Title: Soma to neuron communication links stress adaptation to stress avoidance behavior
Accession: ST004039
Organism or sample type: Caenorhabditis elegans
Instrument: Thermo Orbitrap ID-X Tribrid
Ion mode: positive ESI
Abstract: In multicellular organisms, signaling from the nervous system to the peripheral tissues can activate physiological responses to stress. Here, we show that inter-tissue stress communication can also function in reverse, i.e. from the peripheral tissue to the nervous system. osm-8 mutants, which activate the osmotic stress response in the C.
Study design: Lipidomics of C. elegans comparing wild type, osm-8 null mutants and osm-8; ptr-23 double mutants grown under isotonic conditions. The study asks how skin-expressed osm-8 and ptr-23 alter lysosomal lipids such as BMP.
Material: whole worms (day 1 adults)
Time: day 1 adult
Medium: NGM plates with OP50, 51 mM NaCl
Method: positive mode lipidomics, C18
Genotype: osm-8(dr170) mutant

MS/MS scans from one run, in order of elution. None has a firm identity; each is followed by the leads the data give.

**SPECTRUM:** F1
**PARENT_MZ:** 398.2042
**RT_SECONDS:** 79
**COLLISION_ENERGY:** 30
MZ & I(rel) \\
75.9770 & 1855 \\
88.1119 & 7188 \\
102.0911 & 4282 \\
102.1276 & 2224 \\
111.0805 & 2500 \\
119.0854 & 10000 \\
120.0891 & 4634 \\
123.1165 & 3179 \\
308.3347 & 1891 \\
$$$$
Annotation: Composition C24H29O5+; not identified further. The selected precursor is its M+1 isotope peak. The spectrum may be mixed.

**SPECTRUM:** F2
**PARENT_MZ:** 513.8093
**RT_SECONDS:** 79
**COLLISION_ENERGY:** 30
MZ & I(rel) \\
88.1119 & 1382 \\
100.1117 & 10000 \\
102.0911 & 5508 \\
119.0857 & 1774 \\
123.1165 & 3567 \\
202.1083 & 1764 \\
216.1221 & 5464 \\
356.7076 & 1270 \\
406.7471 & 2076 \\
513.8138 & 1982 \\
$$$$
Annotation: Fragments with one fitting formula: 123.1165 C9H15+, 119.0857 C9H11+, 102.0911 C5H12NO+, 100.1117 C6H14N+, 88.1119 C5H14N+. The spectrum may be mixed.

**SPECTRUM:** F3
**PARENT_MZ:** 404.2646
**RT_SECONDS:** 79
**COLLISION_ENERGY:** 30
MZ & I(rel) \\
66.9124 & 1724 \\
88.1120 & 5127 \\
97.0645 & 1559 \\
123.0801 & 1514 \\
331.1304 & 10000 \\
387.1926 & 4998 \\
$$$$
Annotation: Tentative composition C20H38NO7+. A better scan would help confirm this. Much of the strong signal is not assigned to this ion. The spectrum may be mixed.

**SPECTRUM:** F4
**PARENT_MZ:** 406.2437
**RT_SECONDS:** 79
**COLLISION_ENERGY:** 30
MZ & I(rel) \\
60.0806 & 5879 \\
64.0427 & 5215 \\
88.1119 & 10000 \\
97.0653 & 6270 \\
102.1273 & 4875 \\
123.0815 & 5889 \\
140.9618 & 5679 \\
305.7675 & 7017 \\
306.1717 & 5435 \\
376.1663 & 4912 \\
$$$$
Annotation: Tentative composition C19H36NO8+. A better scan would help confirm this.

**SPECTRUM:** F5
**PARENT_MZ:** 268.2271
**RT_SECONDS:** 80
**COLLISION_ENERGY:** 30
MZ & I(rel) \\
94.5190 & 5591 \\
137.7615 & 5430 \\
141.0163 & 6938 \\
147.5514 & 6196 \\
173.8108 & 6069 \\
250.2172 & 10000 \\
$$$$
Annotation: Tentative composition C16H30NO2+. Much of the strong signal is not assigned to this ion.

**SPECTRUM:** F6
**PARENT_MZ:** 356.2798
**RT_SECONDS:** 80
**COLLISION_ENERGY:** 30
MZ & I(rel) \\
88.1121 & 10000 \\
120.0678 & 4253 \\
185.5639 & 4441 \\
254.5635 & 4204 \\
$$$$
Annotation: Composition C20H38NO4+; not identified further. A better scan would help confirm this. Much of the strong signal is not assigned to this ion. The spectrum may be mixed.

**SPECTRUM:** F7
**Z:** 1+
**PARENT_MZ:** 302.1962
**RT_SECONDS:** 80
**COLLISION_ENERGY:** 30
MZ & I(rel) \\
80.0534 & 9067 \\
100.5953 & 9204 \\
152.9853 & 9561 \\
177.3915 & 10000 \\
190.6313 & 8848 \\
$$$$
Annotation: Tentative composition C15H28NO5+. A better scan would help confirm this. Much of the strong signal is not assigned to this ion.

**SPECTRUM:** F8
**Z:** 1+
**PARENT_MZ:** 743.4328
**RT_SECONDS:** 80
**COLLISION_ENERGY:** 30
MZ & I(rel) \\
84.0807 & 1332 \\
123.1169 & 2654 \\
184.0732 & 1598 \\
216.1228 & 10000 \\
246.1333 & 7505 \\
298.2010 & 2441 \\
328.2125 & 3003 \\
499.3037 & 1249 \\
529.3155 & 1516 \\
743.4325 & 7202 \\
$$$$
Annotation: Fragments with one fitting formula: 123.1169 C9H15+, 84.0807 C5H10N+.

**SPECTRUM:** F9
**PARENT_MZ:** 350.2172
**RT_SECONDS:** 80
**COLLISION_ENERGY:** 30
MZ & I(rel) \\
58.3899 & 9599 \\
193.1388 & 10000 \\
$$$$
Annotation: Tentative composition C16H32NO7+. A better scan would help confirm this. Much of the strong signal is not assigned to this ion.

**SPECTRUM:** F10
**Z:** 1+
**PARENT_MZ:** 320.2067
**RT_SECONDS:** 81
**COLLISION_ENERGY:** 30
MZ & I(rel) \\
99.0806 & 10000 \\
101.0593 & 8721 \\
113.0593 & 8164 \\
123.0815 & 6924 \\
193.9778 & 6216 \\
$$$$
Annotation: Tentative composition C15H30NO6+. (p = 0.81).
Annotated peaks: 113.0593 C6H9O2+; 101.0593 C5H9O2+; 99.0806 C6H11O+

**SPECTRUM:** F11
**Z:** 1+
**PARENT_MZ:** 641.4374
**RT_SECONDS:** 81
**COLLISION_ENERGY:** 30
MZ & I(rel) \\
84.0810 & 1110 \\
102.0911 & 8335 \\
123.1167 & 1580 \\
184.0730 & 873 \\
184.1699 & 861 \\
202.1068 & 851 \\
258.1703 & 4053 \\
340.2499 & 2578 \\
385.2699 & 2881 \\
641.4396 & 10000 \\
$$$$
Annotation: Candidate ion formulas, none certain: C34H61N2O9+ (75% of fragment height). Assuming C34H61N2O9+: fragments: 385.2699 C20H37N2O5+, 258.1703 C13H24NO4+, 202.1068 C9H16NO4+, 184.1699 C11H22NO+, 123.1167 C9H15+, 102.0911 C5H12NO+, 84.0810 C5H10N+.

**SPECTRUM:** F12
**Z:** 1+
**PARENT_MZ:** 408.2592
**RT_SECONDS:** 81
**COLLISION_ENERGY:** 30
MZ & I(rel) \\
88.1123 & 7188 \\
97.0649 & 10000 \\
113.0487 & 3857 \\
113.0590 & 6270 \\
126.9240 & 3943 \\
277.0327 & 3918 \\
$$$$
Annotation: Tentative composition C19H38NO8+. A better scan would help confirm this. (p = 0.71) The spectrum may be mixed.
Annotated peaks: 113.0590 C6H9O2+; 97.0649 C6H9O+

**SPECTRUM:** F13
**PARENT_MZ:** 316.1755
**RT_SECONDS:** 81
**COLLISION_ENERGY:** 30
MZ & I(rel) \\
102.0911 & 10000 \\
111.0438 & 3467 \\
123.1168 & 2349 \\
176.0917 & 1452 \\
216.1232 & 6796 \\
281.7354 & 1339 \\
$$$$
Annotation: Tentative composition C15H26NO6+. (p = 0.81) The spectrum may be mixed.
Annotated peaks: 216.1232 C10H18NO4+; 176.0917 C7H14NO4+; 123.1168 C9H15+; 111.0438 C6H7O2+; 102.0911 C5H12NO+

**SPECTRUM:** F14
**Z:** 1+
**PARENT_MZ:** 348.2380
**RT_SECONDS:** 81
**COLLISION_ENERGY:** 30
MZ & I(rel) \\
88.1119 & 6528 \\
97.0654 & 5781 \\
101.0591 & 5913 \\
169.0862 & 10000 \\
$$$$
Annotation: Tentative composition C17H34NO6+. (p = 0.57) The spectrum may be mixed.
Annotated peaks: 169.0862 C9H13O3+; 101.0591 C5H9O2+; 97.0654 C6H9O+; 88.1119 C5H14N+

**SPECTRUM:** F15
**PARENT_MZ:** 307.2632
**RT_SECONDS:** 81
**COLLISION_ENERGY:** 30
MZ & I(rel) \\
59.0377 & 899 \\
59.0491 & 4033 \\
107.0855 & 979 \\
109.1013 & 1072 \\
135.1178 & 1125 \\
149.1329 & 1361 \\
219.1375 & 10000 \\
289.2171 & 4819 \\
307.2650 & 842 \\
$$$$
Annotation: Composition C20H35O2+; not identified further. A better scan would help confirm this. Much of the strong signal is not assigned to this ion. The spectrum may be mixed.

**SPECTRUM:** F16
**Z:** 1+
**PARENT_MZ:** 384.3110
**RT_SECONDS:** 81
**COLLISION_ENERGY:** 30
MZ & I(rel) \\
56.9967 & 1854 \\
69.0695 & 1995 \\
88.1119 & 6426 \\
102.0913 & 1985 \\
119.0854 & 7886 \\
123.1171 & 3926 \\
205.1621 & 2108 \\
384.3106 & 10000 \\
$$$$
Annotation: Tentative composition C22H42NO4+. A better scan would help confirm this. (p = 0.88) The spectrum may be mixed.
Annotated peaks: 384.3106 precursor; 123.1171 C9H15+; 119.0854 C9H11+; 102.0913 C5H12NO+; 88.1119 C5H14N+; 69.0695 C5H9+; 56.9967 C2HO2+

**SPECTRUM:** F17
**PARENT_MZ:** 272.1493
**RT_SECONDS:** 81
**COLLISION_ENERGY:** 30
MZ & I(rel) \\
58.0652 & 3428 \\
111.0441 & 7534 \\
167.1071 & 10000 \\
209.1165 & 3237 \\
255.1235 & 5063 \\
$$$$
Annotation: Tentative composition C13H22NO5+. (p = 0.83) The spectrum may be mixed.
Annotated peaks: 209.1165 C12H17O3+ loss of CH5NO2; 167.1071 C10H15O2+; 111.0441 C6H7O2+

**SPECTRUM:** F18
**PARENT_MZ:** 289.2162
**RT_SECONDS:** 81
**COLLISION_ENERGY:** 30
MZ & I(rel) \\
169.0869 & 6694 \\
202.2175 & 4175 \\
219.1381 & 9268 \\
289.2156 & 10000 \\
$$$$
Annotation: Tentative composition C19H29O2+. The spectrum may be mixed.

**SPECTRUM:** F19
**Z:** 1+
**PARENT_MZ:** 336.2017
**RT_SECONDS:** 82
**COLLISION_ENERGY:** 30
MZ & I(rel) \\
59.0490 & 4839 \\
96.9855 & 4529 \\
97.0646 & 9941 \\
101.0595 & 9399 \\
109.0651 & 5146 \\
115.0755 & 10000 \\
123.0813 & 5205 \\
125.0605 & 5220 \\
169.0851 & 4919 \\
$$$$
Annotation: Ion C15H30NO7+, likely [M+NH4]+ of C15H26O7; structure open. (p = 0.84).
Annotated peaks: 169.0851 C9H13O3+; 125.0605 C7H9O2+; 115.0755 C6H11O2+; 109.0651 C7H9O+; 101.0595 C5H9O2+; 97.0646 C6H9O+; 59.0490 C3H7O+

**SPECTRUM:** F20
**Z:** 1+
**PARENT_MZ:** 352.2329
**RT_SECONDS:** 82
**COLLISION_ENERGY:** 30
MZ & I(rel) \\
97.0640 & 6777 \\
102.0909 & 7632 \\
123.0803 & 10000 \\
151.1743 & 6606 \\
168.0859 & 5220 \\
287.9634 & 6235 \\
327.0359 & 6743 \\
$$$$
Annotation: Tentative composition C16H34NO7+. (p = 0.51) The spectrum may be mixed.
Annotated peaks: 168.0859 C5H14NO5+; 123.0803 C8H11O+; 102.0909 C5H12NO+; 97.0640 C6H9O+

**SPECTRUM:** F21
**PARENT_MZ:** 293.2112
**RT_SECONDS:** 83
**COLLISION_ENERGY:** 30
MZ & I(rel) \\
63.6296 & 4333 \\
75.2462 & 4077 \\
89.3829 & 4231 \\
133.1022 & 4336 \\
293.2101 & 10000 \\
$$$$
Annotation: Composition C18H29O3+; not identified further. A better scan would help confirm this. The spectrum may be mixed.

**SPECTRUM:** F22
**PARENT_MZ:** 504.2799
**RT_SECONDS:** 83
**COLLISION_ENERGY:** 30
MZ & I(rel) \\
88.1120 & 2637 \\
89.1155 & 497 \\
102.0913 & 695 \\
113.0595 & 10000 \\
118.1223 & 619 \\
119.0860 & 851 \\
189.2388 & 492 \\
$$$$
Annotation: Candidate ion formulas, none certain: C24H42NO10+ (73% of fragment height). Assuming C24H42NO10+: peaks explained: 119.0860 C9H11+, 113.0595 C6H9O2+.

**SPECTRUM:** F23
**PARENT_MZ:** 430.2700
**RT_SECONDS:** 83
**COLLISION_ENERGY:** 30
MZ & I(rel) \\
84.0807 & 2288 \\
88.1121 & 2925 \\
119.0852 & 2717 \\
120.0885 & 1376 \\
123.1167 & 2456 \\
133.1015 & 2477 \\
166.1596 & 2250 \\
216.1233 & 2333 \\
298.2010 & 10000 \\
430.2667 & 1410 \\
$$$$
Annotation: Candidate ion formulas, none certain: C24H36N3O4+ (65% of fragment height). If right, neutral C24H35N3O4, [M+H]+. Assuming C24H36N3O4+: fragments: 298.2010 C16H28NO4+, 216.1233 C10H18NO4+, 166.1596 C11H20N+, 133.1015 C10H13+, 123.1167 C9H15+, 119.0852 C9H11+, 88.1121 C5H14N+, 84.0807 C5H10N+. The spectrum may be mixed.

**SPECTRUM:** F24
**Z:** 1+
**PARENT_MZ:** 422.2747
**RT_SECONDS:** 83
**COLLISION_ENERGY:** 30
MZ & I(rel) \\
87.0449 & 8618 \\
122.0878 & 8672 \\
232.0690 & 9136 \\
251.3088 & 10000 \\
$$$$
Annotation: Tentative composition C20H40NO8+. This ion alone may not settle the call. Much of the strong signal is not assigned to this ion. The spectrum may be mixed.

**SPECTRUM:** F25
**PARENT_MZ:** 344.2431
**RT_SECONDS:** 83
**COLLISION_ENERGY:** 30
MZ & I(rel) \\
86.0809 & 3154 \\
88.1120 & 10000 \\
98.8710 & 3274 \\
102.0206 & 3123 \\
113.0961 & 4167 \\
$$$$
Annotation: Tentative composition C18H34NO5+. (p = 0.68) The spectrum may be mixed.
Annotated peaks: 113.0961 C7H13O+; 88.1120 C5H14N+

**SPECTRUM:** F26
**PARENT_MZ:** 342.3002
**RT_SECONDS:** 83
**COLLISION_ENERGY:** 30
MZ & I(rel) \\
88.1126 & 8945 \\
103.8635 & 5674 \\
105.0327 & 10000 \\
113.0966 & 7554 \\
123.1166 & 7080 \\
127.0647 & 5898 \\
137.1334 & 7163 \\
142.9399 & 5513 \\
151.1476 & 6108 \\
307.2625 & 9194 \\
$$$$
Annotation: Tentative composition C20H40NO3+. (p = 0.83) The spectrum may be mixed.
Annotated peaks: 307.2625 C20H35O2+ loss of H2O + NH3; 151.1476 C11H19+; 123.1166 C9H15+; 113.0966 C7H13O+; 105.0327 C7H5O+; 88.1126 C5H14N+
Possible structures for C20H36O3 [M+NH4]+ (probability): CC(CCC1C(C)(O)CCC2C(C)(C)CCCC21C)CC(=O)O: 0.06; C=C1CCC2C(C)(C)CCCC2(C)C1CCC(C)(O)C(O)CO: 0.05; other: 0.89

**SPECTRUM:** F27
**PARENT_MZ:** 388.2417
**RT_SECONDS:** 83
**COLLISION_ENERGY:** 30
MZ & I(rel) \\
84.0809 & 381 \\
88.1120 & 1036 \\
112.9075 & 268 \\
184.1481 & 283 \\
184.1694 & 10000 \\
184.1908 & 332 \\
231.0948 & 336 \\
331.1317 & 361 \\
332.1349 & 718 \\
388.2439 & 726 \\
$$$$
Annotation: Candidate ion formulas, none certain: C22H34N3OS+ (59% of fragment height). If right, neutral C22H33N3OS, [M+H]+. Assuming C22H34N3OS+: fragment formulas: 184.1694 C11H22NO+, 88.1120 C5H14N+. The spectrum may be mixed.

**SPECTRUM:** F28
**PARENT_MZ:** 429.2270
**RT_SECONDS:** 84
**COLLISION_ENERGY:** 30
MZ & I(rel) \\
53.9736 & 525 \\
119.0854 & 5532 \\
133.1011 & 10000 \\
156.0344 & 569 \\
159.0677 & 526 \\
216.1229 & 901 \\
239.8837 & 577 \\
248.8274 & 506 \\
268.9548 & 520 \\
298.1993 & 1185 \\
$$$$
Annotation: Tentative composition C25H33O6+. (p = 0.66).
Annotated peaks: 133.1011 C10H13+; 119.0854 C9H11+

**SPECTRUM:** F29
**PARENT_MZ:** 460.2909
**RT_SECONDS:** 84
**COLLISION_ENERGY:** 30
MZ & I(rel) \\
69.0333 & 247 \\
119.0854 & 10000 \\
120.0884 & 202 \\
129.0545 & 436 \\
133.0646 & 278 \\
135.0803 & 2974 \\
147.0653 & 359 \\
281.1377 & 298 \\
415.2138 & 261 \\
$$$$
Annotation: Candidate ion formulas, none certain: C23H42NO8+ (81% of fragment height). If right, neutral C23H38O8, [M+NH4]+. Assuming C23H42NO8+: main product ions: 135.0803 C9H11O+, 129.0545 C6H9O3+, 119.0854 C9H11+. The spectrum may be mixed.

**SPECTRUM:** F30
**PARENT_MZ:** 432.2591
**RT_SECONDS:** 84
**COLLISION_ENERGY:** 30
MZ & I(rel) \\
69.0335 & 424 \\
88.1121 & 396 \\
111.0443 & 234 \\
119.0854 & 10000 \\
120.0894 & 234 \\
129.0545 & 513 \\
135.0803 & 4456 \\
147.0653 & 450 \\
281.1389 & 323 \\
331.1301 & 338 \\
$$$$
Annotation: Tentative composition C21H38NO8+. The call may need more than this one scan. (p = 0.61) The spectrum may be mixed.
Annotated peaks: 147.0653 C6H11O4+; 135.0803 C9H11O+; 129.0545 C6H9O3+; 119.0854 C9H11+; 69.0335 C4H5O+
